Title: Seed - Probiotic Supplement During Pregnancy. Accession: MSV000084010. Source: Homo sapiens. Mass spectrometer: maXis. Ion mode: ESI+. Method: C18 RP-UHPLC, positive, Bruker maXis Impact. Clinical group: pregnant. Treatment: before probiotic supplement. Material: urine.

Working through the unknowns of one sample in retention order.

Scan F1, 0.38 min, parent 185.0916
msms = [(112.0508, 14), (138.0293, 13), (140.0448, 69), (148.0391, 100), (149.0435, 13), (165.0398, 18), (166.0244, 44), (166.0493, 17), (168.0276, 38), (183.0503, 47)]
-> Best ion formula, uncertain: C8H13N2O3+. Much of the strong signal is not assigned to this ion.

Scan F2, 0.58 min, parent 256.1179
msms = [(85.0282, 100, "C4H5O2+"), (86.0319, 4), (95.0120, 28, "C5H3O2+"), (113.0220, 8), (144.1011, 12, "C7H14NO2+"), (197.0442, 4), (256.1187, 8, "C12H18NO5+ (precursor)")]
-> [M+H]+ of C12H17NO5; best candidate, uncertain: 2-furoylcarnitine, C[N+](C)(C)CC(CC(=O)[O-])OC(=O)c1ccco1.
Possible structures for C12H17NO5 [M+H]+ (probability): 0.63 2-furoylcarnitine, C[N+](C)(C)CC(CC(=O)[O-])OC(=O)c1ccco1 | 0.37 none of these

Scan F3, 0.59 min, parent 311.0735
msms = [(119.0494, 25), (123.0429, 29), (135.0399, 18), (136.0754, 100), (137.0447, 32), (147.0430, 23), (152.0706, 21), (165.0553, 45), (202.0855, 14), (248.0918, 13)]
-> Best ion formula, uncertain: C12H16NaO8+.

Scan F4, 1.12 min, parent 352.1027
msms = [(108.0439, 25, "C6H6NO+"), (148.0757, 5, "C9H10NO+"), (176.0704, 100, "C10H10NO2+"), (177.0727, 11), (178.0832, 2)]
-> Best ion formula, uncertain: C16H18NO8+.

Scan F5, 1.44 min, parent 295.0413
msms = [(108.0440, 58, "C6H6NO+"), (109.0508, 20), (110.0548, 5), (141.0263, 4), (151.0622, 14, "C8H9NO2+•"), (156.0474, 100, "C7H10NOS+"), (157.0495, 7), (158.0426, 6), (198.0575, 65, "C9H12NO2S+"), (199.0597, 5)]
-> [M+NH4]+ of C9H11NO5S2; best candidate, uncertain: 3-(methylthio)acetaminophen sulfate, CSc1cc(NC(C)=O)ccc1OS(=O)(=O)O. Likely class: Organic sulfuric acids and derivatives.
Possible structures for C9H11NO5S2 [M+NH4]+ (probability): 0.68 3-(methylthio)acetaminophen sulfate, CSc1cc(NC(C)=O)ccc1OS(=O)(=O)O | 0.32 none of these

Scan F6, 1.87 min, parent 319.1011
msms = [(85.0276, 6, "C4H5O2+"), (95.0123, 5, "C5H3O2+"), (97.0624, 13), (101.0246, 14), (115.0725, 8), (125.0595, 13, "C7H9O2+"), (141.0184, 28, "C6H5O4+"), (143.0694, 100, "C7H11O3+")]
-> Likely formula C13H18O9 ([M+H]+, ion C13H19O9+).
Possible structures for C13H18O9 [M+H]+ (probability): 0.11 CCC1OC(C)=C(OC2OC(C(=O)O)C(O)C(O)C2O)C1=O (in silico) | 0.04 CC1=C(OC2OC(C(=O)O)C(O)C(O)C2O)C(=O)CC(C)O1 (in silico) | 0.85 none of these

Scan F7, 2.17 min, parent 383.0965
msms = [(146.0562, 11), (147.0440, 25, "C9H7O2+"), (165.0542, 20, "C9H9O3+"), (182.0941, 7), (189.0561, 6), (193.0513, 11), (206.0854, 6), (207.0651, 100, "C11H11O4+"), (208.0651, 15), (210.1114, 6)]
-> Best ion formula, uncertain: C17H19O10+.

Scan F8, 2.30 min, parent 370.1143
msms = [(113.0230, 6, "C5H5O3+"), (141.0154, 5), (145.0274, 9, "C9H5O2+"), (177.0547, 12, "C10H9O3+"), (178.0543, 5), (194.0813, 100, "C10H12NO3+"), (194.1528, 7), (195.0837, 12), (195.1508, 5), (196.0950, 5)]
-> Likely formula C16H19NO9 ([M+H]+, ion C16H20NO9+).
Possible structures for C16H19NO9 [M+H]+ (probability): 0.14 COc1cc(C=CC(N)=O)ccc1OC1OC(C(=O)O)C(O)C(O)C1O (in silico) | 0.86 none of these

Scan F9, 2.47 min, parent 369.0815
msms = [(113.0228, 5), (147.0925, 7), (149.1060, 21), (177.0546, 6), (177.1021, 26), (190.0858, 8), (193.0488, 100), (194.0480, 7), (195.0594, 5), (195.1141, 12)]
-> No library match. No formula scored well. Neutral losses: C6H8O6 to 193.0488. By mass alone: 149.1060 C9H13N2+.

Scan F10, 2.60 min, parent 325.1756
msms = [(85.0292, 18), (108.0794, 5), (120.0809, 10, "C8H10N+"), (136.0750, 100, "C8H10NO+"), (137.0788, 17), (144.1032, 6), (151.0837, 5), (165.0537, 5, "C9H9O3+"), (179.0800, 9, "C9H11N2O2+"), (325.1765, 25, "C16H25N2O5+ (precursor)")]
-> Best ion formula, uncertain: C16H25N2O5+.
Possible structures for C16H24N2O5 [M+H]+ (probability): 0.11 C[N+](C)(C)CC(CC(=O)[O-])OC(=O)C(N)Cc1ccc(O)cc1 (in silico) | 0.89 none of these

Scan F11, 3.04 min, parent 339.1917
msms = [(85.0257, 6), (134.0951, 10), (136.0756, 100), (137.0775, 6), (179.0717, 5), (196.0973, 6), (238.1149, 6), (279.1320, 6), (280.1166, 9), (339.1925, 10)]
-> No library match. Formula candidates: C17H27N2O5+, score 0.54. Top candidate: [M+H]+ of C17H26N2O5. Under C17H27N2O5+: peaks explained: 280.1166 C14H18NO5+, 279.1320 C14H19N2O4+, 196.0973 C10H14NO3+, 136.0756 C8H10NO+, 134.0951 C9H12N+.

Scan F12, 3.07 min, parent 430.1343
msms = [(113.0241, 9), (137.0575, 17), (141.0193, 11), (147.0433, 8, "C9H7O2+"), (177.0542, 100, "C10H9O3+"), (178.0579, 14), (205.0470, 13), (217.0858, 8, "C13H13O3+"), (235.0972, 16, "C16H13NO+•"), (237.0760, 25, "C12H13O5+")]
-> Best ion formula, uncertain: C18H24NO11+.

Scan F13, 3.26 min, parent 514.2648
msms = [(183.1153, 9, "C14H15+"), (211.1477, 10, "C16H19+"), (229.1235, 10), (239.1476, 8, "C10H23O6+"), (239.1784, 38, "C18H23+"), (240.1821, 15), (257.1879, 10, "C18H25O+"), (267.1757, 12), (285.1855, 100, "C19H25O2+"), (286.1889, 18)]
-> Likely formula C25H36O10 ([M+NH4]+, ion C25H40NO10+).

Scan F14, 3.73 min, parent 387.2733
msms = [(135.1161, 5, "C10H15+"), (159.0745, 9), (163.0798, 5), (165.0898, 14, "C10H13O2+"), (178.1214, 21, "C11H16NO+"), (196.1304, 8, "C9H19NNaO2+"), (203.1166, 6, "C12H15N2O+"), (205.1307, 100, "C10H18N2NaO+"), (206.1359, 7), (213.0884, 8, "C12H14NaO2+")]
-> Best ion formula, uncertain: C20H36N4NaO2+.

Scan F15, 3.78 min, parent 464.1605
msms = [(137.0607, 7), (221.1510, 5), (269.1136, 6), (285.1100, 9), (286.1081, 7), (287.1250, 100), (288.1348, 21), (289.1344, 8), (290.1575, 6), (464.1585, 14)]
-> Likely formula C21H28O10 ([M+Na]+, ion C21H28NaO10+). What was isolated is the M+1 isotope of that ion.

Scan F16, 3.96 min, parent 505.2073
msms = [(141.0182, 23, "C6H5O4+"), (147.0448, 27), (159.0255, 10), (201.0947, 7), (293.1541, 29, "C20H21O2+"), (294.1594, 7), (303.0562, 10), (311.1668, 19), (329.1752, 100, "C20H25O4+"), (330.1777, 32)]
-> Best ion formula, uncertain: C26H33O10+. Another ion of the same compound would help confirm this.

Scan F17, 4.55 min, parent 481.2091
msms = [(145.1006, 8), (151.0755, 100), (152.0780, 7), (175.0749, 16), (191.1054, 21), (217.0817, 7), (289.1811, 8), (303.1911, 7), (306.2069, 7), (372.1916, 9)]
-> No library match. No formula scored well. By mass alone: 151.0755 C9H11O2+, 145.1006 C11H13+.

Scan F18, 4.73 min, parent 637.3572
msms = [(387.3139, 4), (461.3245, 100), (462.3281, 22), (463.3376, 5, "C26H48NaO5+"), (479.3344, 3), (637.3573, 26, "C32H54NaO11+ (precursor)")]
-> Likely formula C32H54O11 ([M+Na]+, ion C32H54NaO11+). Another ion of the same compound would help confirm this.

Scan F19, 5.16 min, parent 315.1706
msms = [(98.9866, 7), (103.0519, 6), (107.0497, 6, "C7H7O+"), (134.9639, 15), (138.0788, 10, "C7H10N2O+•"), (149.0586, 7, "C9H9O2+"), (159.0182, 5), (167.1166, 100, "C9H15N2O+"), (168.1208, 8), (315.1711, 10, "C18H23N2O3+ (precursor)")]
-> Best ion formula, uncertain: C18H23N2O3+.
